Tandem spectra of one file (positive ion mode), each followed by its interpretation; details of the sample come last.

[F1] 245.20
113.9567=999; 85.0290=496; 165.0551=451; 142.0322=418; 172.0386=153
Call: Likely inorganic or metal-containing ion. A better scan would help confirm this. Estimated probability 0.78. Eluted at 238 s.

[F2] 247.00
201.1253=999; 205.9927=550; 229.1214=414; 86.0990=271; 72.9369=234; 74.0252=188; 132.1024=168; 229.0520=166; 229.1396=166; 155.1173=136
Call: Likely inorganic or metal-containing ion. A better scan would help confirm this. Estimated probability 0.78. Eluted at 238 s.

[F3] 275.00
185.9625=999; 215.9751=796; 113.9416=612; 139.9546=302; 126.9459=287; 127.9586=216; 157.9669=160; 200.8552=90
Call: Likely inorganic or metal-containing ion. Estimated probability 0.80. Eluted at 238 s.

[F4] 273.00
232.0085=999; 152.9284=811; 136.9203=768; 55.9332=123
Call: Likely inorganic or metal-containing ion. A better scan would help confirm this. Estimated probability 0.78. Eluted at 238 s.

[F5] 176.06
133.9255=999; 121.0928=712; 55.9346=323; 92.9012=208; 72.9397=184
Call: Likely inorganic or metal-containing ion. A better scan would help confirm this. Estimated probability 0.78. Eluted at 239 s.

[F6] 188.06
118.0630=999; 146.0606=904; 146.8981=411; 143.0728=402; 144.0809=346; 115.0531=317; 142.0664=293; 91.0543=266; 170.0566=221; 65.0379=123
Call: Likely inorganic or metal-containing ion. A better scan would help confirm this. Estimated probability 0.78. Eluted at 239 s.

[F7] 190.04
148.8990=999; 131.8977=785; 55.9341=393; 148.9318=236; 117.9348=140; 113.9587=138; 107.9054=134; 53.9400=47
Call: Likely inorganic or metal-containing ion. Estimated probability 0.80. Eluted at 239 s.

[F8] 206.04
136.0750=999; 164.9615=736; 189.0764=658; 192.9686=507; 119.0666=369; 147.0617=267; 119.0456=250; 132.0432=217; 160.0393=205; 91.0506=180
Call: Likely siloxane background ion. A better scan would help confirm this. Estimated probability 0.93. Eluted at 239 s.

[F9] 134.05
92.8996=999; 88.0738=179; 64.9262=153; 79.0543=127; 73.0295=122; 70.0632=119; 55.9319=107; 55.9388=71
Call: Likely inorganic or metal-containing ion. Estimated probability 0.80. Eluted at 239 s.

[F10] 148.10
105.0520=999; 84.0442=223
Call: Likely inorganic or metal-containing ion. A better scan would help confirm this. Estimated probability 0.75. Eluted at 239 s.

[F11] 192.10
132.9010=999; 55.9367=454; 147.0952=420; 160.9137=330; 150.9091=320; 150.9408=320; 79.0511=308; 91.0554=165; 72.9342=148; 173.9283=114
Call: Likely inorganic or metal-containing ion. A better scan would help confirm this. Estimated probability 0.78. Eluted at 239 s.

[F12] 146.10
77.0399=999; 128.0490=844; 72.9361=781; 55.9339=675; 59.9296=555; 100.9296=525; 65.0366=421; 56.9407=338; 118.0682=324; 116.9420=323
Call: Likely inorganic or metal-containing ion. A better scan would help confirm this. Estimated probability 0.78. Eluted at 239 s.

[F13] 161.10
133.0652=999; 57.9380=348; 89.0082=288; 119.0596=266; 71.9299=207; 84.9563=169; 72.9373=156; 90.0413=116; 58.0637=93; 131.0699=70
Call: Likely inorganic or metal-containing ion. A better scan would help confirm this. Estimated probability 0.78. Eluted at 240 s.

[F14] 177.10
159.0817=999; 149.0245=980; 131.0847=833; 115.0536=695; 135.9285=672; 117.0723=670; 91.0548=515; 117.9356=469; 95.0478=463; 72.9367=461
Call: Not annotated. Eluted at 240 s.

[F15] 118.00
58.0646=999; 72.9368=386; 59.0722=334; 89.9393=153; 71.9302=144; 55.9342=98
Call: Likely inorganic or metal-containing ion. Estimated probability 0.80. Eluted at 240 s.

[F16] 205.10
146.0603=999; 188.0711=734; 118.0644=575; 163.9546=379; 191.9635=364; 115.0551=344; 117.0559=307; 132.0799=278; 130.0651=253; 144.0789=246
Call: Not annotated. Eluted at 240 s.

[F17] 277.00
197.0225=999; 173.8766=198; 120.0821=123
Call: Likely inorganic or metal-containing ion. A better scan would help confirm this. Estimated probability 0.78. Eluted at 240 s.

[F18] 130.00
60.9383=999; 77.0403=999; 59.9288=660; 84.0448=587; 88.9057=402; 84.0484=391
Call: Likely inorganic or metal-containing ion. Estimated probability 0.80. Eluted at 240 s.

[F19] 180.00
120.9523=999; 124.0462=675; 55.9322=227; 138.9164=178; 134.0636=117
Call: Likely inorganic or metal-containing ion. A better scan would help confirm this. Estimated probability 0.78. Eluted at 240 s.

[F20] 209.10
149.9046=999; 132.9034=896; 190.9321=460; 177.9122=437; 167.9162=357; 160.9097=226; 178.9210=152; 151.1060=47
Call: Likely inorganic or metal-containing ion. Estimated probability 0.80. The spectrum may be mixed. Eluted at 240 s.

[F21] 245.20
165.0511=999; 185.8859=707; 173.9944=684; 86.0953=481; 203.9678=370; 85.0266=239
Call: Likely inorganic or metal-containing ion. A better scan would help confirm this. Estimated probability 0.78. Eluted at 241 s.

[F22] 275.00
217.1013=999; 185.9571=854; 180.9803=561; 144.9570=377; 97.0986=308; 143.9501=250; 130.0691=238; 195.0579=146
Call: Likely inorganic or metal-containing ion. A better scan would help confirm this. Estimated probability 0.78. Eluted at 241 s.

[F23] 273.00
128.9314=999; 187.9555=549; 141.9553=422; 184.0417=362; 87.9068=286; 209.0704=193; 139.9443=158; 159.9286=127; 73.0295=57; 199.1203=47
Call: Likely inorganic or metal-containing ion. Estimated probability 0.80. Eluted at 241 s.

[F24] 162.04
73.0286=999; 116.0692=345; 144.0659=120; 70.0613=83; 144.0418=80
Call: By mass alone: 73.0286 C3H5O2+. Eluted at 241 s.

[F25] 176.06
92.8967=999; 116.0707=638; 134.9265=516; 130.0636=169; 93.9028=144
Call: Likely inorganic or metal-containing ion. A better scan would help confirm this. Estimated probability 0.78. Eluted at 241 s.

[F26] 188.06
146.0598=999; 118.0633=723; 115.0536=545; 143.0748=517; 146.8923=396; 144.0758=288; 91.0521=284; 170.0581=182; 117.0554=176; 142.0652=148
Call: Likely inorganic or metal-containing ion. A better scan would help confirm this. Estimated probability 0.78. Eluted at 241 s.

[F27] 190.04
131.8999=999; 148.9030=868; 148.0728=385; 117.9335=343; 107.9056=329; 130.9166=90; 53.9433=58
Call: Likely inorganic or metal-containing ion. Estimated probability 0.80. The spectrum may be mixed. Eluted at 241 s.

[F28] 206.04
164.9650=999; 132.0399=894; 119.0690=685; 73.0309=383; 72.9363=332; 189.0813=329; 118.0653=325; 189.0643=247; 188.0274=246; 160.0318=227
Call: Likely siloxane background ion. A better scan would help confirm this. Estimated probability 0.93. Eluted at 242 s.

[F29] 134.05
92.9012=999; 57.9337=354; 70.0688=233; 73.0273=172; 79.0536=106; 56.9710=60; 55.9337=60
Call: Likely inorganic or metal-containing ion. A better scan would help confirm this. Estimated probability 0.78. Eluted at 242 s.

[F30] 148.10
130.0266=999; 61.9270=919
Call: Likely inorganic or metal-containing ion. A better scan would help confirm this. Estimated probability 0.76. Eluted at 242 s.

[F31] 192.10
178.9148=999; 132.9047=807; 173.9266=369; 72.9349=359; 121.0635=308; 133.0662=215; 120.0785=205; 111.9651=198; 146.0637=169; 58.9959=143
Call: Likely inorganic or metal-containing ion. A better scan would help confirm this. Estimated probability 0.78. Eluted at 242 s.

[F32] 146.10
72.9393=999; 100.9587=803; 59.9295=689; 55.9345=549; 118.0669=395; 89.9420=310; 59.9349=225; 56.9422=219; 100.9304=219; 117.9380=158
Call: Likely inorganic or metal-containing ion. Estimated probability 0.80. Eluted at 242 s.

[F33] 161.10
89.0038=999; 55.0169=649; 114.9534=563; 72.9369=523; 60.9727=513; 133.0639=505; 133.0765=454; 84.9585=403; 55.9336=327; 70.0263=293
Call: Likely inorganic or metal-containing ion. A better scan would help confirm this. Estimated probability 0.78. Eluted at 242 s.

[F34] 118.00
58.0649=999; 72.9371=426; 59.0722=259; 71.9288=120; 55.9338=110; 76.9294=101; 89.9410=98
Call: Likely inorganic or metal-containing ion. Estimated probability 0.80. Eluted at 242 s.

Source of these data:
Organism: Mus musculus
Mass spectrometer: ABI Sciex 5600 TripleTOF
Preparation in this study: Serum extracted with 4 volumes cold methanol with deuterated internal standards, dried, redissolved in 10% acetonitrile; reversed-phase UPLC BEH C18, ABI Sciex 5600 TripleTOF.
Run details: material: serum; genotype: wild type; treatment: none (chow diet); chromatography: Reversed phase; ACQUITY UPLC BEH C18 (100 x 2.1mm,1.7um)
Dataset: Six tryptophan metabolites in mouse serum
